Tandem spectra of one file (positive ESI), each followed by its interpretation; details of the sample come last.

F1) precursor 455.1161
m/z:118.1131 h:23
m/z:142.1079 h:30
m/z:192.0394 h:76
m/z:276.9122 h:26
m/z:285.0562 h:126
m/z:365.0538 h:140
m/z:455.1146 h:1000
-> Ion formula C18H24NaO12+; adduct and structure open. This scan alone may not settle the call. Retention time: 222 s.

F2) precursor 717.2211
m/z:90.0774 h:26
m/z:114.8953 h:29
m/z:177.0889 h:31 ion:C9H14NaO2+
m/z:247.0580 h:39 ion:C11H12NaO5+
m/z:303.0768 h:32
m/z:329.0844 h:74 ion:C12H18NaO9+
m/z:367.1968 h:36 ion:C16H31O9+
m/z:411.1255 h:212 ion:C17H24NaO10+
m/z:493.1714 h:72
m/z:555.1671 h:347
m/z:717.2195 h:1000 ion:C29H42NaO19+ precursor
-> Best ion formula, uncertain: C29H42NaO19+. Retention time: 226 s.
Possible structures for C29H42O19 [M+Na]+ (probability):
COc1cc(C=CC(=O)OCC2OC(OC3(CO)OC(CO)C(O)C3O)CC(O)C2OC2OC(CO)C(O)C(O)C2O)cc(OC)c1O (27%)
not listed (73%)

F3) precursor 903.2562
m/z:119.0491 h:25
m/z:147.0440 h:1000 ion:C9H7O2+
m/z:165.0549 h:36
m/z:271.0593 h:21
m/z:283.0602 h:71 ion:C16H11O5+
m/z:291.0861 h:112 ion:C15H15O6+
m/z:309.0974 h:44 ion:C15H17O7+
m/z:313.0703 h:319 ion:C17H13O6+
m/z:337.0701 h:156 ion:C19H13O6+
m/z:367.0811 h:62 ion:C20H15O7+
m/z:379.0811 h:88 ion:C21H15O7+
m/z:397.0915 h:108 ion:C21H17O8+
m/z:415.1018 h:88 ion:C21H19O9+
m/z:433.1119 h:33
m/z:445.1140 h:66 ion:C22H21O10+
m/z:475.1233 h:215 ion:C23H23O11+
m/z:499.1217 h:80
m/z:529.1342 h:91 ion:C26H25O12+
m/z:541.1351 h:30
m/z:559.1436 h:80 ion:C27H27O13+
m/z:577.1543 h:176 ion:C27H29O14+
m/z:595.1656 h:143 ion:C27H31O15+
-> [M+H]+ of C42H46O22; a weak lead is O=C(C=Cc1ccc(O)cc1)OCC1OC(OC2C(c3c(O)cc4oc(-c5ccc(OC6OC(CO)C(O)C(O)C6O)cc5)cc(=O)c4c3O)OC(CO)C(O)C2O)C(O)C(O)C1O or something close to it. Class: Flavonoids. Retention time: 228 s.
Possible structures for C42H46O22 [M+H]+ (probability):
O=C(C=Cc1ccc(O)cc1)OCC1OC(OC2C(c3c(O)cc4oc(-c5ccc(OC6OC(CO)C(O)C(O)C6O)cc5)cc(=O)c4c3O)OC(CO)C(O)C2O)C(O)C(O)C1O (27%)
not listed (73%)

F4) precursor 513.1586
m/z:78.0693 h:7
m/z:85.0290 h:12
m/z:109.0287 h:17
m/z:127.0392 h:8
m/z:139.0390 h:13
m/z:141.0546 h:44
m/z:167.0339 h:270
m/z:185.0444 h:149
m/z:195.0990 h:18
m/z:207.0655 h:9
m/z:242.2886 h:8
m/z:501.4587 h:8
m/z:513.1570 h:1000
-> Candidate ion formulas, none certain: C21H30NaO13+ (87% of fragment height). The first would be C21H30O13 as [M+Na]+. Assuming C21H30NaO13+: peaks explained: 195.0990 C9H16NaO3+, 185.0444 C8H9O5+, 167.0339 C8H7O4+, 141.0546 C7H9O3+, 139.0390 C7H7O3+, 109.0287 C6H5O2+, 85.0290 C4H5O2+. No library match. Retention time: 233 s.

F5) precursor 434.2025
m/z:57.0344 h:44 ion:C3H5O+
m/z:71.0498 h:481 ion:C4H7O+
m/z:75.0447 h:49 ion:C3H7O2+
m/z:83.0496 h:43 ion:C5H7O+
m/z:85.0289 h:1000 ion:C4H5O2+
m/z:87.0446 h:23
m/z:91.0546 h:174 ion:C7H7+
m/z:97.0288 h:59 ion:C5H5O2+
m/z:111.0445 h:52 ion:C6H7O2+
m/z:127.0387 h:50 ion:C6H7O3+
m/z:129.0547 h:725 ion:C6H9O3+
m/z:133.0648 h:34
m/z:145.0496 h:51 ion:C6H9O4+
m/z:147.0651 h:271 ion:C6H11O4+
m/z:164.0915 h:109 ion:C6H14NO4+
m/z:255.0860 h:33
-> [M+NH4]+ of C19H28O10; a weak lead is CC1OC(OC2C(OCc3ccccc3)OC(CO)C(O)C2O)C(O)C(O)C1O or something close to it. Retention time: 234 s.
Possible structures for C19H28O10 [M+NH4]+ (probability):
hydrangeifolin I, CC1OC(OCC2OC(OCc3ccccc3)C(O)C(O)C2O)C(O)C(O)C1O (15%)
CC1OC(OC2C(OCc3ccccc3)OC(CO)C(O)C2O)C(O)C(O)C1O (12%)
not listed (73%)

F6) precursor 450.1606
m/z:69.0341 h:43 ion:C4H5O+
m/z:81.0340 h:40
m/z:85.0289 h:217 ion:C4H5O2+
m/z:97.0287 h:194 ion:C5H5O2+
m/z:99.0444 h:38
m/z:101.0238 h:171 ion:C4H5O3+
m/z:103.0392 h:40 ion:C4H7O3+
m/z:108.0447 h:103 ion:C6H6NO+
m/z:109.0287 h:208 ion:C6H5O2+
m/z:119.0341 h:1000 ion:C4H7O4+
m/z:126.0552 h:31
m/z:127.0390 h:366 ion:C6H7O3+
m/z:139.0391 h:32
m/z:145.0495 h:192 ion:C6H9O4+
m/z:161.0440 h:82 ion:C6H9O5+
m/z:171.0653 h:208 ion:C8H11O4+
m/z:173.0444 h:194 ion:C7H9O5+
m/z:181.0497 h:23
m/z:185.0447 h:36
m/z:195.0654 h:65 ion:C10H11O4+
m/z:197.0452 h:23
m/z:203.0553 h:171 ion:C8H11O6+
m/z:213.0756 h:120 ion:C10H13O5+
m/z:227.0548 h:33
m/z:237.0755 h:84 ion:C12H13O5+
m/z:244.0817 h:39
m/z:245.0644 h:98
m/z:261.0759 h:77
m/z:262.0928 h:48 ion:C10H16NO7+
m/z:279.0871 h:107
-> Best ion formula, uncertain: C18H28NO12+. Retention time: 241 s.

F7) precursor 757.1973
m/z:147.0440 h:119 ion:C9H7O2+
m/z:163.0389 h:1000 ion:C9H7O3+
m/z:181.0497 h:35
m/z:271.0600 h:39
m/z:283.0599 h:199 ion:C16H11O5+
m/z:295.0591 h:21
m/z:299.0552 h:23
m/z:307.0810 h:92 ion:C15H15O7+
m/z:313.0705 h:526 ion:C17H13O6+
m/z:325.0921 h:35
m/z:329.0654 h:58 ion:C17H13O7+
m/z:337.0704 h:256 ion:C19H13O6+
m/z:349.0705 h:24
m/z:353.0656 h:33
m/z:361.0707 h:33
m/z:367.0811 h:176 ion:C20H15O7+
m/z:379.0812 h:137 ion:C21H15O7+
m/z:397.0918 h:164 ion:C21H17O8+
m/z:415.1024 h:230 ion:C21H19O9+
m/z:431.0963 h:21
m/z:433.1128 h:205 ion:C21H21O10+
-> [M+H]+ of C36H36O18; a weak lead is O=C(C=Cc1ccc(O)c(O)c1)OCC1OC(OC2C(c3c(O)cc4oc(-c5ccc(O)cc5)cc(=O)c4c3O)OC(CO)C(O)C2O)C(O)C(O)C1O or something close to it. Retention time: 248 s.
Possible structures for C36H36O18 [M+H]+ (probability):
O=C(C=Cc1ccc(O)c(O)c1)OCC1OC(OC2C(c3c(O)cc4oc(-c5ccc(O)cc5)cc(=O)c4c3O)OC(CO)C(O)C2O)C(O)C(O)C1O (23%)
Isovitexin 7-O-(6'''-caffeoyl)-glucopyranoside, O=C(C=Cc1ccc(O)c(O)c1)OCC1OC(Oc2cc3oc(-c4ccc(O)cc4)cc(=O)c3c(O)c2C2OC(CO)C(O)C(O)C2O)C(O)C(O)C1O (8%)
not listed (69%)

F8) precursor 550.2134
m/z:85.0289 h:506 ion:C4H5O2+
m/z:97.0290 h:149 ion:C5H5O2+
m/z:99.0445 h:54 ion:C5H7O2+
m/z:103.0394 h:667 ion:C4H7O3+
m/z:109.0285 h:116 ion:C6H5O2+
m/z:127.0391 h:957 ion:C6H7O3+
m/z:145.0495 h:1000 ion:C6H9O4+
m/z:163.0600 h:417 ion:C6H11O5+
m/z:169.0492 h:56 ion:C8H9O4+
m/z:181.1375 h:28
m/z:187.0599 h:93 ion:C8H11O5+
m/z:205.0705 h:51 ion:C8H13O6+
m/z:209.0807 h:198 ion:C11H13O4+
m/z:227.0913 h:262 ion:C11H15O5+
m/z:233.0806 h:281 ion:C13H13O4+
m/z:247.0800 h:185
m/z:251.0912 h:277 ion:C13H15O5+
m/z:269.1015 h:69 ion:C13H17O6+
m/z:271.0797 h:111
m/z:275.0903 h:126
m/z:289.0914 h:45 ion:C12H17O8+
m/z:293.1009 h:156
m/z:299.0913 h:91 ion:C17H15O5+
m/z:317.1017 h:287
m/z:335.1134 h:122
m/z:346.0932 h:50
m/z:388.0680 h:46
m/z:419.9615 h:24
m/z:473.2955 h:25
-> Ion C23H36NO14+, likely [M+NH4]+ of C23H32O14; structure open. Retention time: 249 s.

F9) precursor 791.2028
m/z:109.0287 h:22
m/z:123.0443 h:85 ion:C7H7O2+
m/z:127.0392 h:23
m/z:151.0388 h:26
m/z:161.0235 h:30
m/z:179.0337 h:90 ion:C9H7O4+
m/z:197.0442 h:30
m/z:271.0594 h:48 ion:C13H12NaO5+
m/z:283.0599 h:257 ion:C16H11O5+
m/z:295.0598 h:38
m/z:313.0704 h:1000
m/z:323.0785 h:25
m/z:337.0705 h:348
m/z:349.0684 h:33
m/z:361.0710 h:38
m/z:367.0807 h:209
m/z:379.0813 h:155
m/z:397.0918 h:219
m/z:415.1024 h:262
m/z:433.1129 h:203
-> Ion C34H40NaO20+, likely [M+Na]+ of C34H40O20; structure open. This scan alone may not settle the call. Retention time: 252 s.

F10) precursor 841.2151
m/z:94.1308 h:32
m/z:331.0789 h:83 ion:C15H16NaO7+
m/z:353.0628 h:424 ion:C17H14NaO7+
m/z:371.0742 h:343 ion:C17H16NaO8+
m/z:489.9839 h:46
m/z:515.1148 h:291
m/z:516.1241 h:141 ion:C23H25NaO12+•
m/z:533.1257 h:592 ion:C23H26NaO13+
m/z:661.1523 h:531 ion:C32H30NaO14+
m/z:661.2562 h:64
m/z:679.1635 h:415 ion:C32H32NaO15+
m/z:732.0615 h:38
m/z:823.2056 h:310 ion:C38H40NaO19+ (loss of H2O)
m/z:838.5056 h:51
m/z:841.2148 h:1000 ion:C38H42NaO20+ precursor
-> Ion C38H42NaO20+, likely [M+Na]+ of C38H42O20; structure open. Retention time: 255 s.

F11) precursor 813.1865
m/z:119.0490 h:22
m/z:147.0440 h:1000 ion:C9H7O2+
m/z:165.0546 h:32
m/z:283.0614 h:37
m/z:291.0862 h:93 ion:C15H15O6+
m/z:309.0987 h:39
m/z:313.0705 h:326 ion:C17H13O6+
m/z:323.0899 h:44
m/z:337.0703 h:169 ion:C19H13O6+
m/z:351.0853 h:25
m/z:361.0711 h:25
m/z:379.0808 h:136 ion:C21H15O7+
m/z:425.0865 h:119 ion:C22H17O9+
m/z:443.0977 h:27
m/z:469.0764 h:86 ion:C23H17O11+
m/z:487.0861 h:112
m/z:505.0972 h:123 ion:C23H21O13+
-> Ion C38H37O20+, likely [M+H]+ of C38H36O20; structure open. Retention time: 266 s.

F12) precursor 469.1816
m/z:81.0341 h:136 ion:C5H5O+
m/z:83.0497 h:63 ion:C5H7O+
m/z:99.0446 h:57 ion:C5H7O2+
m/z:103.0392 h:27
m/z:109.0287 h:63 ion:C6H5O2+
m/z:117.0550 h:36
m/z:127.0392 h:44 ion:C6H7O3+
m/z:175.0867 h:40 ion:C10H11N2O+
m/z:191.0814 h:678 ion:C10H11N2O2+
m/z:271.1073 h:49 ion:C15H15N2O3+
m/z:289.1182 h:224 ion:C15H17N2O4+
m/z:307.1287 h:1000 ion:C15H19N2O5+
m/z:325.1393 h:890 ion:C15H21N2O6+
m/z:331.1286 h:196 ion:C17H19N2O5+
m/z:349.1395 h:125 ion:C17H21N2O6+
m/z:371.1609 h:39
m/z:389.1708 h:72 ion:C20H25N2O6+ (loss of CH4O4)
m/z:397.1393 h:155 ion:C21H21N2O6+ (loss of H8O4)
m/z:415.1499 h:241 ion:C21H23N2O7+ (loss of 3 H2O)
m/z:433.1601 h:213 ion:C21H25N2O8+ (loss of 2 H2O)
m/z:451.1712 h:199 ion:C21H27N2O9+ (loss of H2O)
-> Best ion formula, uncertain: C21H29N2O10+. Retention time: 267 s.

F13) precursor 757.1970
m/z:135.0440 h:27
m/z:145.0282 h:32
m/z:147.0439 h:25
m/z:163.0389 h:1000 ion:C9H7O3+
m/z:181.0495 h:25
m/z:271.0604 h:46 ion:C15H11O5+
m/z:283.0597 h:222 ion:C16H11O5+
m/z:295.0596 h:41 ion:C17H11O5+
m/z:307.0810 h:110 ion:C15H15O7+
m/z:313.0703 h:783 ion:C17H13O6+
m/z:314.0737 h:53
m/z:323.0544 h:52 ion:C18H11O6+
m/z:325.0939 h:56 ion:C15H17O8+
m/z:337.0704 h:332 ion:C19H13O6+
m/z:338.0741 h:20
m/z:349.0693 h:39
m/z:361.0688 h:25
m/z:367.0813 h:233 ion:C20H15O7+
m/z:379.0804 h:168
m/z:397.0915 h:258 ion:C21H17O8+
m/z:415.1018 h:373 ion:C21H19O9+
m/z:433.1130 h:413 ion:C21H21O10+
m/z:595.1616 h:31
m/z:757.1931 h:49 ion:C36H37O18+ precursor
-> [M+H]+ of C36H36O18; a weak lead is O=C(C=Cc1ccc(O)c(O)c1)OCC1OC(OC2C(c3c(O)cc4oc(-c5ccc(O)cc5)cc(=O)c4c3O)OC(CO)C(O)C2O)C(O)C(O)C1O or something close to it. Class: Flavonoids. Retention time: 268 s.
Possible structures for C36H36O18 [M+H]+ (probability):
O=C(C=Cc1ccc(O)c(O)c1)OCC1OC(OC2C(c3c(O)cc4oc(-c5ccc(O)cc5)cc(=O)c4c3O)OC(CO)C(O)C2O)C(O)C(O)C1O (23%)
Isovitexin 7-O-(6'''-caffeoyl)-glucopyranoside, O=C(C=Cc1ccc(O)c(O)c1)OCC1OC(Oc2cc3oc(-c4ccc(O)cc4)cc(=O)c3c(O)c2C2OC(CO)C(O)C(O)C2O)C(O)C(O)C1O (8%)
not listed (69%)

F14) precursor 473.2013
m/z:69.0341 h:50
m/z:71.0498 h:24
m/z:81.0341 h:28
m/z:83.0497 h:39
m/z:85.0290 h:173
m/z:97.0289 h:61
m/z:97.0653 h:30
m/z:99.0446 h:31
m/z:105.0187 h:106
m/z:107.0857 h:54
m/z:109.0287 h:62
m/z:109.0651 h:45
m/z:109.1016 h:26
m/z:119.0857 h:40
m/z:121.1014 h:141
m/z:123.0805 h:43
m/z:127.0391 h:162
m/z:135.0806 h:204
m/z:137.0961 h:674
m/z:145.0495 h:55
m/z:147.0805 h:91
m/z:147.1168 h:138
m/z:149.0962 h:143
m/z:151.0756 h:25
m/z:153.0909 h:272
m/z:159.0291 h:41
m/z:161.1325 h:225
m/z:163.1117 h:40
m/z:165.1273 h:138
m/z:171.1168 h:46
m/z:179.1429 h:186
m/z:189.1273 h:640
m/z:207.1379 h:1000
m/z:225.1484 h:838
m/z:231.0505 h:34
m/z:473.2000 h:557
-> Mass differences fit C12H20O10 to 149.0962. Candidate ion formulas, none certain: C22H33O11+ (100% of fragment height). The first would be C22H32O11 as [M+H]+. Assuming C22H33O11+: main product ions: 225.1484 C13H21O3+, 207.1379 C13H19O2+, 189.1273 C13H17O+, 179.1429 C12H19O+, 171.1168 C13H15+, 165.1273 C11H17O+, 163.1117 C11H15O+, 161.1325 C12H17+, 159.0291 C6H7O5+, 153.0909 C9H13O2+, 149.0962 C10H13O+, 147.1168 C11H15+, 147.0805 C10H11O+, 145.0495 C6H9O4+, 137.0961 C9H13O+, 135.0806 C9H11O+, 127.0391 C6H7O3+, 123.0805 C8H11O+, 121.1014 C9H13+, 119.0857 C9H11+, 109.0651 C7H9O+, 109.0287 C6H5O2+, 107.0857 C8H11+, 105.0187 C3H5O4+, 97.0289 C5H5O2+, 85.0290 C4H5O2+, 69.0341 C4H5O+. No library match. Retention time: 283 s.

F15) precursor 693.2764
m/z:166.0863 h:20
m/z:204.0655 h:160 ion:C11H10NO3+
m/z:259.1075 h:59 ion:C14H15N2O3+
m/z:301.1181 h:585 ion:C16H17N2O4+
m/z:319.1286 h:1000 ion:C16H19N2O5+
m/z:325.1186 h:55 ion:C18H17N2O4+
m/z:337.1391 h:135 ion:C16H21N2O6+
m/z:675.2664 h:39
-> Ion C35H41N4O11+, likely [M+H]+ of C35H40N4O11; structure open. Retention time: 286 s.
Possible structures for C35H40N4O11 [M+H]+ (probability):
COC(=O)C1C(=O)c2c([nH]c(Cc3[nH]c(C=O)c(C)c3CCO)c2C)C1c1[nH]c(C=C2NC(=O)C(C(O)CO)=C2CO)c(C)c1CCC(=O)O (in silico) (11%)
not listed (89%)

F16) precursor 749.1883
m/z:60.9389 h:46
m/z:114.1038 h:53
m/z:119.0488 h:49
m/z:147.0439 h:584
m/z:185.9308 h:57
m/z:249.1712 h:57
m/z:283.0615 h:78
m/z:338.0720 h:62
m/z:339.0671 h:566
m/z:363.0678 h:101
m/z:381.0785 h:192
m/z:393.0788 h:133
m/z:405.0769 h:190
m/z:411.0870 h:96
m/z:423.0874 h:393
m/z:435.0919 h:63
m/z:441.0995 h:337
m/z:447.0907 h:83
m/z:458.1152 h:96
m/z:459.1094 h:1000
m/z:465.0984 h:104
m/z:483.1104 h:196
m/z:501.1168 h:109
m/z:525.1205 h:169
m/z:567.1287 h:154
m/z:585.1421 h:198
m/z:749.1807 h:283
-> Candidate ion formulas, none certain: C29H37N2O21+ (100% of fragment height). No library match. Retention time: 291 s.

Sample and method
Source: Oxalis triangularis
Mass spectrometer: Orbitrap Fusion
Material: leaf
Setting: botanical garden, adult live plants
Project: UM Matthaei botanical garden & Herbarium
